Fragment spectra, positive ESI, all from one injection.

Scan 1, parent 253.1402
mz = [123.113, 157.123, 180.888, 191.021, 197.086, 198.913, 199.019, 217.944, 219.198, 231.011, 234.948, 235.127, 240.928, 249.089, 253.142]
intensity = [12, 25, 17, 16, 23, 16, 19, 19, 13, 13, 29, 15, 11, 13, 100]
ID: Best ion formula, uncertain: C12H22NaO4+. A better scan would help confirm this. Much of the strong signal is not assigned to this ion. Retention 3.1 min.

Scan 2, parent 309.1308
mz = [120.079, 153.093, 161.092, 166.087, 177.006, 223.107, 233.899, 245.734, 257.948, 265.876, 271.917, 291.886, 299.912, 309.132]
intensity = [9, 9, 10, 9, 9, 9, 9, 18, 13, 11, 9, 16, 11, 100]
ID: Best ion formula, uncertain: C14H22NaO6+. Another ion of the same compound would help confirm this. Retention 1.5 min.

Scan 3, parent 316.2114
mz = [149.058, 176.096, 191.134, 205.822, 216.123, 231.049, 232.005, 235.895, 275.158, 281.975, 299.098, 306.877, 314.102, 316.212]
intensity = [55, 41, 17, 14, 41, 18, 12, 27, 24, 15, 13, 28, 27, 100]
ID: Best ion formula, uncertain: C16H30NO5+. A better scan would help confirm this. Much of the strong signal is not assigned to this ion. Retention 2.0 min.

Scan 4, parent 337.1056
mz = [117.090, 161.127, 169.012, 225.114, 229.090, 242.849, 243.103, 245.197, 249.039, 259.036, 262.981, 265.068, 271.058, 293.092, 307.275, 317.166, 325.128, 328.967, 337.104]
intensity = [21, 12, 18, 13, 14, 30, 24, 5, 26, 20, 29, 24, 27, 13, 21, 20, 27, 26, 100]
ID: Best ion formula, uncertain: C18H18NaO5+. Another ion of the same compound would help confirm this. Much of the strong signal is not assigned to this ion. Retention 2.6 min.

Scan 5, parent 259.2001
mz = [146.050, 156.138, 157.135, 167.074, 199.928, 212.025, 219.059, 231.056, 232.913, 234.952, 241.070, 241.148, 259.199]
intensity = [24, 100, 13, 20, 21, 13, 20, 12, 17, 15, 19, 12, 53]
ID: Best ion formula, uncertain: C13H27N2O3+. A better scan would help confirm this. Retention 2.2 min.

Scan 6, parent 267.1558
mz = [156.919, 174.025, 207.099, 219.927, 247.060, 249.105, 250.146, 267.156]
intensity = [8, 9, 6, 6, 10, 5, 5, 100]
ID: Best ion formula, uncertain: C15H23O4+. A better scan would help confirm this. Retention 3.0 min.

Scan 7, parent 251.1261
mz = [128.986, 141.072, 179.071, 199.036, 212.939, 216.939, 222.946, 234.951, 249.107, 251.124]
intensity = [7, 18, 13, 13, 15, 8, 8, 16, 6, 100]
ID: Best ion formula, uncertain: C12H20NaO4+. A better scan would help confirm this. Retention 2.4 min.

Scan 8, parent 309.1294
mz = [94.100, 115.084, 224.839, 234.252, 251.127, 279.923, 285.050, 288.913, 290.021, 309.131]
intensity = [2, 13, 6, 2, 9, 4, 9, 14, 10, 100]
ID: Best ion formula, uncertain: C14H22NaO6+. Another ion of the same compound would help confirm this. Retention 1.5 min.

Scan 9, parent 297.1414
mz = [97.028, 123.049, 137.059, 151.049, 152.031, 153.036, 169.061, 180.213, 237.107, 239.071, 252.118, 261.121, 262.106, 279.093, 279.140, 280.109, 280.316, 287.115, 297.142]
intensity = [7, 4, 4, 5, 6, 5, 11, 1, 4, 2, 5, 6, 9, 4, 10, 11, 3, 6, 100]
ann = ["C5H5O2+", "", "", "", "C5H7NNaO3+", "", "", "", "C11H18NaO4+ loss of CH4N2O", "", "C11H19NNaO4+ loss of CH3NO", "", "", "", "", "", "", "", "C12H22N2NaO5+ (precursor)"]
ID: C12H22N2NaO5+; most likely C12H22N2O5 as [M+Na]+. No structure assigned. Class: Carboxylic acids and derivatives. Retention 2.0 min.
Candidates for C12H22N2O5 [M+Na]+, with the chance of each: 0.09 NC(=O)CCC(NC(=O)CCCCCCO)C(=O)O (in silico); 0.04 CCC(CO)CCC(=O)NC(CCC(N)=O)C(=O)O (in silico); 0.03 CCCC(CO)CC(=O)NC(CCC(N)=O)C(=O)O (in silico); 0.84 something else

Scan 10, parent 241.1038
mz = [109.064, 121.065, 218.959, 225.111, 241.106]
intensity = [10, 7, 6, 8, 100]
ann = ["C5H10NaO+", "C8H9O+", "", "", "C10H18NaO5+ (precursor)"]
ID: Best ion formula, uncertain: C10H18NaO5+. Another ion of the same compound would help confirm this. Retention 3.0 min.

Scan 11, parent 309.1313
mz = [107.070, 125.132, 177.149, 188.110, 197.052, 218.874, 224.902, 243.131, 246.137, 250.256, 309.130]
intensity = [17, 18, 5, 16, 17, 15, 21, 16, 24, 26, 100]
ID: By mass alone: 125.132 C9H17+, 107.070 C4H11O3+. Retention 2.0 min.

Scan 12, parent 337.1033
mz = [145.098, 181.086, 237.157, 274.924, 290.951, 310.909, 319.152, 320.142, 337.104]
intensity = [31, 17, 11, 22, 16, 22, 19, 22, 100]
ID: Composition C18H18NaO5+; not identified further. Another ion of the same compound would help confirm this. Retention 2.0 min.

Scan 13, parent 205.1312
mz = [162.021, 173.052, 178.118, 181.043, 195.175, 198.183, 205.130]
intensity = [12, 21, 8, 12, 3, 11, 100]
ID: Best ion formula, uncertain: C10H18N2NaO+. A better scan would help confirm this. Retention 3.3 min.

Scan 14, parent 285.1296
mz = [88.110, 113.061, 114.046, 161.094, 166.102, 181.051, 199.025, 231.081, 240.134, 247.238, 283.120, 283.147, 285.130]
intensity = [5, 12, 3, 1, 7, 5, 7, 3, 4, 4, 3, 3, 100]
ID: Composition C12H22NaO6+; not identified further. Another ion of the same compound would help confirm this. Retention 3.0 min.

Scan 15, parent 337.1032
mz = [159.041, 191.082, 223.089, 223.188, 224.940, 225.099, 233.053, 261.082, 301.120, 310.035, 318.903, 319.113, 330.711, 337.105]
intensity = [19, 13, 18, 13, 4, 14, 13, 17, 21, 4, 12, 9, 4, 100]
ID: Composition C18H18NaO5+; not identified further. Another ion of the same compound would help confirm this. Retention 2.0 min.

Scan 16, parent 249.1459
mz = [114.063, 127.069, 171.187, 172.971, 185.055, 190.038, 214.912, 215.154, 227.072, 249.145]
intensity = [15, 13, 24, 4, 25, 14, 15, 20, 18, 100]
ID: Best ion formula, uncertain: C13H22NaO3+. Another ion of the same compound would help confirm this. Much of the strong signal is not assigned to this ion. Retention 3.5 min.

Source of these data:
Organism or sample type: Homo sapiens
Instrument: maXis
Preparation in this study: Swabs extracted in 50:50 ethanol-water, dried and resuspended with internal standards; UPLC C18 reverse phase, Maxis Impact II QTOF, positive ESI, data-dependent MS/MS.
Time: Week 6
Material: skin swab, armpit
Method: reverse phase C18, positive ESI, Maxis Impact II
Clinical group: healthy
Project: Lululemon clothes study
Keywords: clothes, beauty
Accession: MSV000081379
